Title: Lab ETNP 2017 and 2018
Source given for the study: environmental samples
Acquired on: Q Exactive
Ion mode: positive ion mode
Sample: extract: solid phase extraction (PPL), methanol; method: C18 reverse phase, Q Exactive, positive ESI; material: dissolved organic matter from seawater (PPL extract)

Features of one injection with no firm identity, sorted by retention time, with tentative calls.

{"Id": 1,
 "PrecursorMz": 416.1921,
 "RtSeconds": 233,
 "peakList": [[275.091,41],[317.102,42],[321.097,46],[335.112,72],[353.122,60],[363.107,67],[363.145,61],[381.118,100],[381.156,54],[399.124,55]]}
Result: Likely formula C19H26O9 ([M+NH4]+, ion C19H30NO9+). Confidence 0.93.
Fragment ions: 381.156 C19H25O8+ (H2O + NH3 lost); 363.145 C19H23O7+ (2 H2O + NH3 lost); 353.122 C17H21O8+ (C2H9NO lost); 335.112 C17H19O7+ (C2H11NO2 lost); 321.097 C16H17O7+ (C3H13NO2 lost); 317.102 C17H17O6+ (C2H13NO3 lost)

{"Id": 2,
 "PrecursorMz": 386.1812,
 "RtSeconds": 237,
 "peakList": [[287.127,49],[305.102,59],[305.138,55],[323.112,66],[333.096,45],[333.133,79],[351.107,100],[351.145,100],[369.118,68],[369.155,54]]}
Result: Likely formula C18H24O8 ([M+NH4]+, ion C18H28NO8+). Confidence 0.97.
Fragment ions: 369.155 C18H25O8+ (NH3 lost); 351.145 C18H23O7+ (H2O + NH3 lost); 333.133 C18H21O6+ (2 H2O + NH3 lost); 323.112 C16H19O7+ (C2H9NO lost); 305.138 C17H21O5+ (CH7NO3 lost); 305.102 C16H17O6+ (C2H11NO2 lost); 287.127 C17H19O4+ (CH9NO4 lost)

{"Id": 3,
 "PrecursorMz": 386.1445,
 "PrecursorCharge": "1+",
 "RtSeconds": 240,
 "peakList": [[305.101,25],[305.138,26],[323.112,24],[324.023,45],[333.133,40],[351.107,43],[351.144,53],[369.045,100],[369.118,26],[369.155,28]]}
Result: Likely formula C17H20O9 ([M+NH4]+, ion C17H24NO9+). Confidence 0.89.
Fragment ions: 369.118 C17H21O9+ (NH3 lost); 351.107 C17H19O8+ (H2O + NH3 lost); 323.112 C16H19O7+ (CH5NO2 lost); 305.101 C16H17O6+ (CH7NO3 lost)

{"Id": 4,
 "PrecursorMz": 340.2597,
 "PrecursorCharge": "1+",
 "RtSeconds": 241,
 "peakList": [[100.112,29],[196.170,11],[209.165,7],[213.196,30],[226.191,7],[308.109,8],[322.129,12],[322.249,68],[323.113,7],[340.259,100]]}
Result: Tentatively O=C1CCCCCNC(=O)CCCCCNC(=O)CCCCCN1 (C18H33N3O3, [M+H]+). Class: Lactams. A better scan would help confirm this. Confidence 0.63.
Fragment ions: 340.259 C18H34N3O3+ precursor; 322.249 C18H32N3O2+ (H2O lost); 226.191 C12H24N3O+; 213.196 C12H25N2O+; 209.165 C12H21N2O+; 196.170 C12H22NO+; 100.112 C6H14N+
Ranked candidates: 0.63 O=C1CCCCCNC(=O)CCCCCNC(=O)CCCCCN1 as [M+H]+; 0.03 6-[6-(6-aminohexanoylamino)hexanoylamino]hexanoic acid, NCCCCCC(=O)NCCCCCC(=O)NCCCCCC(=O)O as [M+H-H2O]+; 0.34 other

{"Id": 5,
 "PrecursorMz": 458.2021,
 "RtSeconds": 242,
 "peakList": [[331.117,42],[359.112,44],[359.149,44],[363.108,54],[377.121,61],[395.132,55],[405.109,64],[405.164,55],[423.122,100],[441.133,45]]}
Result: Best ion formula, uncertain: C21H32NO10+.

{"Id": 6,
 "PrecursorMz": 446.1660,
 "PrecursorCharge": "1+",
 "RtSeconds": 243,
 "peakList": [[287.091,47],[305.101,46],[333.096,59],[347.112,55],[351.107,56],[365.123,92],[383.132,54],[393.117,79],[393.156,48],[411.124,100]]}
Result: Best ion formula, uncertain: C19H28NO11+. Confidence 0.69.
Fragment ions: 393.117 C19H21O9+ (2 H2O + NH3 lost); 383.132 C18H23O9+ (CH5NO2 lost); 365.123 C18H21O8+ (CH7NO3 lost); 351.107 C17H19O8+ (C2H9NO3 lost); 347.112 C18H19O7+ (CH9NO4 lost); 333.096 C17H17O7+; 305.101 C16H17O6+; 287.091 C16H15O5+

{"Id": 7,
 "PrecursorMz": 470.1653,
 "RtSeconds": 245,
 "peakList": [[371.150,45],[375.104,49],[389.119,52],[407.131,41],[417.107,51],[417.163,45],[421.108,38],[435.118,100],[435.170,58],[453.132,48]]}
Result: Best ion formula, uncertain: C21H28NO11+.

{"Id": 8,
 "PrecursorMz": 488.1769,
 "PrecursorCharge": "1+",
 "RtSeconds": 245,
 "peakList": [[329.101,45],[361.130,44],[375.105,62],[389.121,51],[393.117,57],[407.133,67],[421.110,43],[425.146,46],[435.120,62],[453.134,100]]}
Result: Likely formula C21H26O12 ([M+NH4]+, ion C21H30NO12+). Confidence 0.89.
Fragment ions: 425.146 C20H25O10+ (CH5NO2 lost); 407.133 C20H23O9+ (CH7NO3 lost); 393.117 C19H21O9+ (C2H9NO3 lost); 329.101 C18H17O6+
